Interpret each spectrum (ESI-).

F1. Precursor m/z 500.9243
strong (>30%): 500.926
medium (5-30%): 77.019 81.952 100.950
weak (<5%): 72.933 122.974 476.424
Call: Reads as inorganic or metal-containing ion. Confidence 0.65.

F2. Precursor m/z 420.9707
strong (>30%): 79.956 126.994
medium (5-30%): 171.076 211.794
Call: Tentative composition C19H11Cl2O5S-. Confidence 0.62.
Peak formulas, by exact mass: m/z 126.994 C6H4ClO-
Chance of each structure for C19H12Cl2O5S [M-H]-: Chlorophenol red, O=S1(=O)OC(c2ccc(O)c(Cl)c2)(c2ccc(O)c(Cl)c2)c2ccccc21 0.41; O=C1C=CC(=C(c2ccc(O)c(Cl)c2)c2ccccc2S(=O)(=O)O)C=C1Cl 0.12; none of these 0.47

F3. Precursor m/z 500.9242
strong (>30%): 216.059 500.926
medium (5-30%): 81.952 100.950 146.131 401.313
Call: Reads as inorganic or metal-containing ion. This scan alone may not settle the call. Confidence 0.78.

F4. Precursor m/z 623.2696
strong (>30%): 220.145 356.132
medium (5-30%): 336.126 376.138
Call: Tentatively CN(C)CCN(C)C(=O)c1ccc(NC(=O)Nc2ccc(-c3nc(N4CCOCC4)c4ccn(CC(F)(F)F)c4n3)cc2)cc1 (C31H35F3N8O3, [M-H]-). Likely class: Benzene and substituted derivatives. Confidence 0.63.
Peak formulas, by exact mass: m/z 220.145 C9H19FN3O2-; m/z 356.132 C17H19F3N2O3-•; m/z 376.138 C20H18N5O3-
Chance of each structure for C31H35F3N8O3 [M-H]-: CN(C)CCN(C)C(=O)c1ccc(NC(=O)Nc2ccc(-c3nc(N4CCOCC4)c4ccn(CC(F)(F)F)c4n3)cc2)cc1 0.63; none of these 0.37

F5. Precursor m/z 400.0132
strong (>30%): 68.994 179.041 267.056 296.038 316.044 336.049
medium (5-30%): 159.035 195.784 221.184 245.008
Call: NS(=O)(=O)c1ccc(-n2nc(C(F)(F)F)cc2-c2ccc(Cl)cc2)cc1; C16H11ClF3N3O2S, [M-H]-. No standard was run.

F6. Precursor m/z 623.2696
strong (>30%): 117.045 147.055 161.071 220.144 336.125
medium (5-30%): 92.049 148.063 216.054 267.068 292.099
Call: Tentatively CN(C)CCN(C)C(=O)c1ccc(NC(=O)Nc2ccc(-c3nc(N4CCOCC4)c4ccn(CC(F)(F)F)c4n3)cc2)cc1 (C31H35F3N8O3, [M-H]-). Confidence 0.66.
Peak formulas, by exact mass: m/z 92.049 C6H6N-; m/z 117.045 C7H5N2-; m/z 220.144 C9H19FN3O2-; m/z 267.068 C8H10F3N4O3-; m/z 292.099 C10H13F3N5O2-; m/z 336.125 C12H17F3N5O3-
Chance of each structure for C31H35F3N8O3 [M-H]-: CN(C)CCN(C)C(=O)c1ccc(NC(=O)Nc2ccc(-c3nc(N4CCOCC4)c4ccn(CC(F)(F)F)c4n3)cc2)cc1 0.66; none of these 0.34

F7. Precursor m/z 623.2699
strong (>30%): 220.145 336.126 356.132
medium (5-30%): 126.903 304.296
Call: Tentatively CN(C)CCN(C)C(=O)c1ccc(NC(=O)Nc2ccc(-c3nc(N4CCOCC4)c4ccn(CC(F)(F)F)c4n3)cc2)cc1 (C31H35F3N8O3, [M-H]-). Confidence 0.60.
Peak formulas, by exact mass: m/z 220.145 C9H19FN3O2-; m/z 336.126 C17H18F2N2O3-•
Chance of each structure for C31H35F3N8O3 [M-H]-: CN(C)CCN(C)C(=O)c1ccc(NC(=O)Nc2ccc(-c3nc(N4CCOCC4)c4ccn(CC(F)(F)F)c4n3)cc2)cc1 0.60; none of these 0.40

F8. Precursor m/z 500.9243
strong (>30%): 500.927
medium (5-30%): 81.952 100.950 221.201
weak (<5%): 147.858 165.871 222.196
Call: Reads as inorganic or metal-containing ion. This scan alone may not settle the call. Confidence 0.78.
